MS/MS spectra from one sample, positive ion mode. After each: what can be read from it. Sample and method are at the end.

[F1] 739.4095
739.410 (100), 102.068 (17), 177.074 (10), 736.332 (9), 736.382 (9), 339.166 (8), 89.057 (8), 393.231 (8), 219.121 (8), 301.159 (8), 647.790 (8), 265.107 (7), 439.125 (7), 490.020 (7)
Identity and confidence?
Ion formula probably C33H64NaO16+. This ion alone may not settle the call. RT 4.1 min.

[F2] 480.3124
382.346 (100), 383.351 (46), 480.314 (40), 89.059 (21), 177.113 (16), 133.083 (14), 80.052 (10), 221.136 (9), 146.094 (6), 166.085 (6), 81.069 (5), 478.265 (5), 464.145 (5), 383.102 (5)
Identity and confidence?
Ion formula probably C27H46NO4S+. This scan alone may not settle the call. RT 4.1 min.
Peak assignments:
480.314 precursor
382.346 C27H44N+
166.085 C9H12NO2+

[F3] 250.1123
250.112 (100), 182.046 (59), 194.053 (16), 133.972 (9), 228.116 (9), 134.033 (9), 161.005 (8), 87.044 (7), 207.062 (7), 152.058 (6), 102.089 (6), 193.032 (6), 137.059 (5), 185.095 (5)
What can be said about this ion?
Ion formula probably C11H16N5S+. This scan alone may not settle the call. RT 4.1 min.

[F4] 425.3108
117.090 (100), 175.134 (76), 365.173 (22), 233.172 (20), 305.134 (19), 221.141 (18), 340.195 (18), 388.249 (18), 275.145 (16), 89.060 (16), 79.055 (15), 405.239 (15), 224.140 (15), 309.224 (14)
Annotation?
Tentatively PPG (7), CC(O)COC(C)COC(C)COC(C)COC(C)COC(C)COC(C)CO (C21H44O8, [M+H]+). RT 4.2 min.

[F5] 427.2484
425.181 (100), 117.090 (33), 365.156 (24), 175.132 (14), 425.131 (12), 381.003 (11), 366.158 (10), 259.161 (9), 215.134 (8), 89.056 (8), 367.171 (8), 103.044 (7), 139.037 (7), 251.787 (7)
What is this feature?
Ion formula probably C24H36NaO5+. This scan alone may not settle the call. RT 4.2 min.

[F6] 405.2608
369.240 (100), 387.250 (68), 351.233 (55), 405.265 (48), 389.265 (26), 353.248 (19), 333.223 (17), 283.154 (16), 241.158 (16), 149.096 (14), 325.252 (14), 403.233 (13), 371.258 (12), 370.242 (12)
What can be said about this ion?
Ion formula probably C22H38NaO5+. RT 4.2 min.
Peak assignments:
405.265 precursor
387.250 C22H36NaO4+
325.252 C21H34NaO+
283.154 C15H23O5+
149.096 C10H13O+
Ranked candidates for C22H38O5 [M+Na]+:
15(R)-15-methyl Prostaglandin F2-alpha methyl ester, CCCCCC(C)(O)C=CC1C(O)CC(O)C1CC=CCCCC(=O)OC: 0.07
misoprostol, CCCCC(C)(O)CC=CC1C(O)CC(=O)C1CCCCCCC(=O)OC: 0.05
17(R)-17-F2t-dihomo-IsoP, CCCCCC(O)C=CC1C(O)CC(O)C1CC=CCCCCCC(=O)O: 0.03
none of these: 0.85

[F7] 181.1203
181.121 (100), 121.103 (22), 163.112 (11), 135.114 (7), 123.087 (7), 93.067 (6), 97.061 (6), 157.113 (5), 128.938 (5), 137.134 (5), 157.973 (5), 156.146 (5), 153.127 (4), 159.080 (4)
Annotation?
Mass differences fit CH2O2 to 135.114. RT 4.2 min.

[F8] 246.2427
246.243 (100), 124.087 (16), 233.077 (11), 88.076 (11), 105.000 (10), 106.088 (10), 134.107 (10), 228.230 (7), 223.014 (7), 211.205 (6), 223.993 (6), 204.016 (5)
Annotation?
The ion is C14H32NO2+. RT 4.2 min.

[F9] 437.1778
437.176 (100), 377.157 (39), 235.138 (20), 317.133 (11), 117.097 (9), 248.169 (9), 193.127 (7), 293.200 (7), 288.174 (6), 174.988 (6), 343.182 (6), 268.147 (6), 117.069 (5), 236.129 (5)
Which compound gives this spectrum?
The ion is C20H30NaO9+. This scan alone may not settle the call. RT 4.3 min.

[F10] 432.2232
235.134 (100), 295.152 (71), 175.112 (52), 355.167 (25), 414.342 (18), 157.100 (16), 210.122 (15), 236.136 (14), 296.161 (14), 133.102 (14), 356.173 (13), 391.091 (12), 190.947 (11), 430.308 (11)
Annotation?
Ion formula probably C20H34NO9+. RT 4.3 min.
Peak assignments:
296.161 C16H24O5+•
295.152 C16H23O5+
235.134 C17H17N+•
175.112 C12H15O+
157.100 C12H13+

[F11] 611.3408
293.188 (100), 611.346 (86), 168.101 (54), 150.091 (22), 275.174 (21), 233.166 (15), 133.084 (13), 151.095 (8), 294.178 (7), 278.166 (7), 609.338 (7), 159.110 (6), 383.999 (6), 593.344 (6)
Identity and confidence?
Ion formula probably C33H47N4O7+. This scan alone may not settle the call. RT 4.3 min.
Peak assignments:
275.174 C16H23N2O2+
168.101 C9H14NO2+
150.091 C9H12NO+

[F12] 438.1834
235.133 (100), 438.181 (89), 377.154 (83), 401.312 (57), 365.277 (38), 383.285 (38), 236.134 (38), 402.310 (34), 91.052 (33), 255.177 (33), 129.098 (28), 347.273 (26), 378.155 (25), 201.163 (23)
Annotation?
Ion formula probably C20H30NaO9+. The selected precursor is its M+1 isotope peak. RT 4.4 min.

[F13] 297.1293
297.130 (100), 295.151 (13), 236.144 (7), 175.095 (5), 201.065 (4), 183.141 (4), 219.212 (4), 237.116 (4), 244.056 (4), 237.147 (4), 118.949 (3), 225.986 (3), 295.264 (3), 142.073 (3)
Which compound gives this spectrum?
Ion formula probably C13H22NaO6+. This scan alone may not settle the call. RT 4.4 min.

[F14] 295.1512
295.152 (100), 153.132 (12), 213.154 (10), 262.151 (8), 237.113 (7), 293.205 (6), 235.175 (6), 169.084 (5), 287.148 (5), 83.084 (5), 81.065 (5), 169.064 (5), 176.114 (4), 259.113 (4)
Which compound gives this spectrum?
Ion formula probably C14H24NaO5+. This scan alone may not settle the call. RT 4.4 min.

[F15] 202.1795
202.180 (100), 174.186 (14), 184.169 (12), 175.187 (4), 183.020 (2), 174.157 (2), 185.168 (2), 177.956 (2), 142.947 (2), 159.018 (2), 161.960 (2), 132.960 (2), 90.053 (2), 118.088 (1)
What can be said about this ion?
Likely formula C11H23NO2 ([M+H]+, ion C11H24NO2+). This scan alone may not settle the call. RT 4.4 min.
Peak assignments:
202.180 precursor
184.169 C11H22NO+
174.186 C10H24NO+

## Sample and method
Sample origin: Homo sapiens
Mass spectrometer: maXis impact HD
Material: stool (fecal swab)
Extract: 90% ethanol-water
Method: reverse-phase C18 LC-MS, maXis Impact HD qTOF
Project: American Gut Phase 1 - Metabolomics
